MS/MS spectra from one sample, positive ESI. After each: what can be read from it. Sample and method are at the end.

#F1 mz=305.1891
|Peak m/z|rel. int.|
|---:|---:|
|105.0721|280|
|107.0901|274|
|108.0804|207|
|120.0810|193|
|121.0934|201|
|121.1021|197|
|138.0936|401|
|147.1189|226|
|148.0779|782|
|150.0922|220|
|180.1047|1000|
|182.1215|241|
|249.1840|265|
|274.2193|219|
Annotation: By mass alone: 150.0922 C9H12NO+, 121.1021 C9H13+. Formula: undetermined. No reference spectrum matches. Retention time: 6.4 min.

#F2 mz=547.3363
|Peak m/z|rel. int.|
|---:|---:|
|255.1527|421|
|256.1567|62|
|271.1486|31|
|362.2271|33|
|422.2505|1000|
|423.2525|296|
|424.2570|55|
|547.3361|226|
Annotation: Best ion formula, uncertain: C24H51O13+. A better scan would help confirm this. Much of the strong signal is not assigned to this ion. Retention time: 6.9 min.

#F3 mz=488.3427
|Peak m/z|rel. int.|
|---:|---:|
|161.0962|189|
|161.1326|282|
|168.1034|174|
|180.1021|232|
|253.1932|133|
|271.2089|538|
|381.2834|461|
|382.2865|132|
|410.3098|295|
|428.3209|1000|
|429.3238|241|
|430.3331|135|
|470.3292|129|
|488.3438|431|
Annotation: Neutral losses: H2O to 470.3292, C2H4O2 to 428.3209. By mass alone: 161.1326 C12H17+. Formula: undetermined. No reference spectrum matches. Retention time: 6.5 min.

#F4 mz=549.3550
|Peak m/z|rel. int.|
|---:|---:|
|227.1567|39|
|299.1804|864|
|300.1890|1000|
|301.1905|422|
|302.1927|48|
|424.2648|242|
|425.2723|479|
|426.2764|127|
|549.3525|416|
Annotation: Formula candidates: C27H53N2O7S+, score 0.14. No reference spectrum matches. Retention time: 6.0 min.

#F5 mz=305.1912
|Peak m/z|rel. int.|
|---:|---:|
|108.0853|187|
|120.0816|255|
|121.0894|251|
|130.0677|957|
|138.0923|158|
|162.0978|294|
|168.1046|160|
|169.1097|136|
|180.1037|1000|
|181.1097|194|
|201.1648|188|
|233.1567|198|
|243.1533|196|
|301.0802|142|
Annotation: Formula: undetermined. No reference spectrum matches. Retention time: 7.4 min.

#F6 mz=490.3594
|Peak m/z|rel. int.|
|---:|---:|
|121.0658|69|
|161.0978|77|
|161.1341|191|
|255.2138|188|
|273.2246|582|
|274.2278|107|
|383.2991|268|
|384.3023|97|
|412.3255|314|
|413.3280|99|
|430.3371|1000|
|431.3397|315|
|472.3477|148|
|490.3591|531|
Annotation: Neutral losses: H2O to 472.3477, C2H4O2 to 430.3371. By mass alone: 121.0658 C8H9O+. Formula candidates: C26H52NO5S+, score 0.08. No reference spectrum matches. Retention time: 6.2 min.

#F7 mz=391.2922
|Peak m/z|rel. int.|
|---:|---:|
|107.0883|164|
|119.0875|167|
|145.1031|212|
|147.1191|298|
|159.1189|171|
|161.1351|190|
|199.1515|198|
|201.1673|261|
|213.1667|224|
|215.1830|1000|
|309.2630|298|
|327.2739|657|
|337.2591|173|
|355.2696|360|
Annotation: Best ion formula, uncertain: C23H39N2O3+. Another ion of the same compound would help confirm this. Much of the strong signal is not assigned to this ion. Retention time: 7.4 min.

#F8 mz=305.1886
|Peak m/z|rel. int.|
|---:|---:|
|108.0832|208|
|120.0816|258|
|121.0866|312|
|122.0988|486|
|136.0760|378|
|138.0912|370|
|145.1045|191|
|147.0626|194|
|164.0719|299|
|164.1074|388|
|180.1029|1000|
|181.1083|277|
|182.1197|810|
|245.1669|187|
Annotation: Neutral losses: C2H4O2 to 245.1669. By mass alone: 164.1074 C10H14NO+, 120.0816 C8H10N+. Commonly read as 120.0816 (phenylalanine immonium), though other structures fit. Formula: undetermined. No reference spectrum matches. Retention time: 6.2 min.

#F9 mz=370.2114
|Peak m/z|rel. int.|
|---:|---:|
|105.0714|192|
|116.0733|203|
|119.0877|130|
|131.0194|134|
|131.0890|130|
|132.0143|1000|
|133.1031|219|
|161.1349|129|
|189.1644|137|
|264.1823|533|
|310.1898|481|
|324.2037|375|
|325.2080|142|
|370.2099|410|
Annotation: Neutral losses: CH2O2 to 324.2037, C2H4O2 to 310.1898. Formula: undetermined. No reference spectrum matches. Retention time: 7.2 min.

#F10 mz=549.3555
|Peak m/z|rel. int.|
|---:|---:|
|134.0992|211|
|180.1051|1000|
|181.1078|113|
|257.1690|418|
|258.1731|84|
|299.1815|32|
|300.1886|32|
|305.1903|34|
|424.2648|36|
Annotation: Formula candidates: C27H53N2O7S+, score 0.23. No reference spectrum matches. Retention time: 7.3 min.

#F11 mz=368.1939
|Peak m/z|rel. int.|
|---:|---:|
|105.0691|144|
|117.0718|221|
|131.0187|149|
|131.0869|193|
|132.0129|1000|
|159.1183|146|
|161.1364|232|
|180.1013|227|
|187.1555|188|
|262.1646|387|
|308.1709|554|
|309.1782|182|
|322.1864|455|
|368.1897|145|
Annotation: Neutral losses: CH2O2 to 322.1864, C2H4O2 to 308.1709. Formula: undetermined. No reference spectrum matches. Retention time: 6.6 min.

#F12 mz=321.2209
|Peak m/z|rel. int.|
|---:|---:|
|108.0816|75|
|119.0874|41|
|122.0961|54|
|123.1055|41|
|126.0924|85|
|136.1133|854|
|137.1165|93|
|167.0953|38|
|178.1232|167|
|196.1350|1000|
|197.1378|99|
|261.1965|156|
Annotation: By mass alone: 108.0816 C7H10N+. Formula: undetermined. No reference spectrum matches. Retention time: 6.1 min.

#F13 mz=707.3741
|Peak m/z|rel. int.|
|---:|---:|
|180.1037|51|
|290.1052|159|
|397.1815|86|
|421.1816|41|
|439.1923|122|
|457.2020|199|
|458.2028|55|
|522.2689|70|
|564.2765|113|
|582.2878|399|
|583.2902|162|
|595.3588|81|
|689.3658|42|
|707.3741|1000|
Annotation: Neutral losses: H2O to 689.3658. Formula candidates: C36H55N2O12+, score 0.47. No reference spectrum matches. Retention time: 6.7 min.

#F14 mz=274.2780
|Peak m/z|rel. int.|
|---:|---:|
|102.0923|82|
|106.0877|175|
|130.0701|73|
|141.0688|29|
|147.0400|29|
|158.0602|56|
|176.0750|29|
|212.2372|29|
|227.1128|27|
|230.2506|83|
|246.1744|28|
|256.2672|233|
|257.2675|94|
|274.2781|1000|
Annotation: Neutral losses: H2O to 256.2672. Formula: undetermined. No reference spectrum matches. Retention time: 7.0 min.

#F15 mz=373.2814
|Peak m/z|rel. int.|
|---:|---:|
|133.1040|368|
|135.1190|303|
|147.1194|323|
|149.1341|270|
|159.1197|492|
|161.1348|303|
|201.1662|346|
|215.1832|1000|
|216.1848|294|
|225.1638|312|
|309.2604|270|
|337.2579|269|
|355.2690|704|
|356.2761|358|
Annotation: Best ion formula, uncertain: C23H37N2O2+. A better scan would help confirm this. Much of the strong signal is not assigned to this ion. Retention time: 7.4 min.

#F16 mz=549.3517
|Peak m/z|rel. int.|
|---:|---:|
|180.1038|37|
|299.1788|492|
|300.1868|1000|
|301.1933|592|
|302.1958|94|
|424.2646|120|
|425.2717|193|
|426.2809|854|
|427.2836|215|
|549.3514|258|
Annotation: Best ion formula, uncertain: C30H49N2O7+. Another ion of the same compound would help confirm this. Retention time: 6.1 min.
Peak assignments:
  301.1933 = C23H25+
  426.2809 = C23H40NO6+
  549.3514 = C30H49N2O7+ precursor

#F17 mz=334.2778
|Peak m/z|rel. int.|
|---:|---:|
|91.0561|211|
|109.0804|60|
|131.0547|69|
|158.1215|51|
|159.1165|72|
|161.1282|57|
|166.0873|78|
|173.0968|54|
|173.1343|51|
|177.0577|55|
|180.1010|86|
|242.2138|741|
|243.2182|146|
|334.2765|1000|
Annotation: Formula: undetermined. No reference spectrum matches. Retention time: 6.2 min.

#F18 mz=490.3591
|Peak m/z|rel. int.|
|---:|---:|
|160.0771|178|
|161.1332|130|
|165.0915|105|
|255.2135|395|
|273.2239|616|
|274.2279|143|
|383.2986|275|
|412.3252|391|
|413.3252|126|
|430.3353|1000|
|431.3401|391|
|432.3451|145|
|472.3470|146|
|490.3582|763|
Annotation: Neutral losses: H2O to 472.3470, C2H4O2 to 430.3353. By mass alone: 161.1332 C12H17+. Formula candidates: C26H52NO5S+, score 0.17. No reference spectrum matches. Retention time: 6.7 min.

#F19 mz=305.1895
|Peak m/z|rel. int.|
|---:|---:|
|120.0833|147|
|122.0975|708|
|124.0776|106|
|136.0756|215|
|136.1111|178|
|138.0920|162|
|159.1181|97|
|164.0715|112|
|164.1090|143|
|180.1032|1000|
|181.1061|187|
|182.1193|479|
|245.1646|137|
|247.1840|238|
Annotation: By mass alone: 122.0975 C8H12N+. Formula: undetermined. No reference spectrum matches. Retention time: 6.2 min.

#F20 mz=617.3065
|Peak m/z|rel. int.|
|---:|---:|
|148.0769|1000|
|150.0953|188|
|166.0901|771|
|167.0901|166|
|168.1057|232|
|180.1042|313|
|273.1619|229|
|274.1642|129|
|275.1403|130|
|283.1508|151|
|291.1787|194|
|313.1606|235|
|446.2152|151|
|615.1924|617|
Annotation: Best ion formula, uncertain: C32H45N2O10+. Retention time: 7.1 min.

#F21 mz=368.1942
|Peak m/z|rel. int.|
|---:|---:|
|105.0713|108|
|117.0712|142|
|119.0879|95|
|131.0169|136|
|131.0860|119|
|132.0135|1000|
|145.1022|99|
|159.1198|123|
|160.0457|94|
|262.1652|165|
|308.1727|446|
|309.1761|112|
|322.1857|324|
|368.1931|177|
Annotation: Neutral losses: C2H4O2 to 308.1727. By mass alone: 131.0860 C10H11+. Formula: undetermined. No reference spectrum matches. Retention time: 6.6 min.

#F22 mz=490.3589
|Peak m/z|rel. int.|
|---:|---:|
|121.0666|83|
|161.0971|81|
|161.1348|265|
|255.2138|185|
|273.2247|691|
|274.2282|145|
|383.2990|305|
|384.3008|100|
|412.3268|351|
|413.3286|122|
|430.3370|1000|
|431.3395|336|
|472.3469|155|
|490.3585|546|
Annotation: Neutral losses: H2O to 472.3469, C2H4O2 to 430.3370. Formula: undetermined. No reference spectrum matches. Retention time: 6.1 min.

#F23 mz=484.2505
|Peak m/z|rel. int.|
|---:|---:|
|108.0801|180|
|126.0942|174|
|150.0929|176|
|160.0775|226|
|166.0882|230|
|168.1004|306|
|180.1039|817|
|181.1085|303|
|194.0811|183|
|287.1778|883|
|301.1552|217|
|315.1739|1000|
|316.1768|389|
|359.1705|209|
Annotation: Formula: undetermined. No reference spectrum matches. Retention time: 6.2 min.

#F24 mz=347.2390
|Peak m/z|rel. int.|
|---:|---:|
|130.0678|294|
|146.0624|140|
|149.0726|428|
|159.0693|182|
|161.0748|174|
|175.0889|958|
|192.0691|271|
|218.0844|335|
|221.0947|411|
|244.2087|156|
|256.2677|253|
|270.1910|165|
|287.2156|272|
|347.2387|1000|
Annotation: Neutral losses: C2H4O2 to 287.2156. Formula: undetermined. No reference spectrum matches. Retention time: 7.1 min.

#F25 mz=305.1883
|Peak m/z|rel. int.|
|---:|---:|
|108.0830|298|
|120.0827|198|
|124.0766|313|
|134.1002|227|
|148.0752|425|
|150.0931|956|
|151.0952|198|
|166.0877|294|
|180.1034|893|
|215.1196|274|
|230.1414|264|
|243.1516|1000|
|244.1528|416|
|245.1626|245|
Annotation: Composition C17H25N2O3+; not identified further. A better scan would help confirm this. Retention time: 6.5 min.

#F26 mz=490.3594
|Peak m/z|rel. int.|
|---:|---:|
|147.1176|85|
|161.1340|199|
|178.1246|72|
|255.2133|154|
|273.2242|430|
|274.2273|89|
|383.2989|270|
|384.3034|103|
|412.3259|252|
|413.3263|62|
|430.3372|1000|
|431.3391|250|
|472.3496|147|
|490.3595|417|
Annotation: Neutral losses: H2O to 472.3496, C2H4O2 to 430.3372. By mass alone: 147.1176 C11H15+. Formula: undetermined. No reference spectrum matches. Retention time: 6.1 min.

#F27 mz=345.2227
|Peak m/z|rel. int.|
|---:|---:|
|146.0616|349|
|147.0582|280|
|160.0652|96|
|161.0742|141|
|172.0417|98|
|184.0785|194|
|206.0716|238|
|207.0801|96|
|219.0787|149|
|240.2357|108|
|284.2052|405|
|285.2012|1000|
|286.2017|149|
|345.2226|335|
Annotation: Neutral losses: C2H4O2 to 285.2012. Formula: undetermined. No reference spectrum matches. Retention time: 7.3 min.

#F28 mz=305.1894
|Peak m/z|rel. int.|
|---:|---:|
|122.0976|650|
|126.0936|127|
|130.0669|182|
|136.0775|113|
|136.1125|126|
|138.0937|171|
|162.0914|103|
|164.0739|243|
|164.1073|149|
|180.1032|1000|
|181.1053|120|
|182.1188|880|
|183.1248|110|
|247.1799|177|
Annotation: Formula: undetermined. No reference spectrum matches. Retention time: 6.1 min.

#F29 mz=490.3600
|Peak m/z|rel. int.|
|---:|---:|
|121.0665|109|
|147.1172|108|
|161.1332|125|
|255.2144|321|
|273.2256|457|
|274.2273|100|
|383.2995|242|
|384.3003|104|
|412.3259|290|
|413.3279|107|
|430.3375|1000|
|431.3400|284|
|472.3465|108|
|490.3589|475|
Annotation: Neutral losses: H2O to 472.3465, C2H4O2 to 430.3375. By mass alone: 161.1332 C12H17+, 147.1172 C11H15+. Formula: undetermined. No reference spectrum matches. Retention time: 6.7 min.

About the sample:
Listed for the study as a whole: Homo sapiens, Rattus norvegicus
Acquired on: maXis
Preparation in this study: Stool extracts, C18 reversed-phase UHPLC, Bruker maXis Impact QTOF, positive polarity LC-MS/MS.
Material: stool
Method: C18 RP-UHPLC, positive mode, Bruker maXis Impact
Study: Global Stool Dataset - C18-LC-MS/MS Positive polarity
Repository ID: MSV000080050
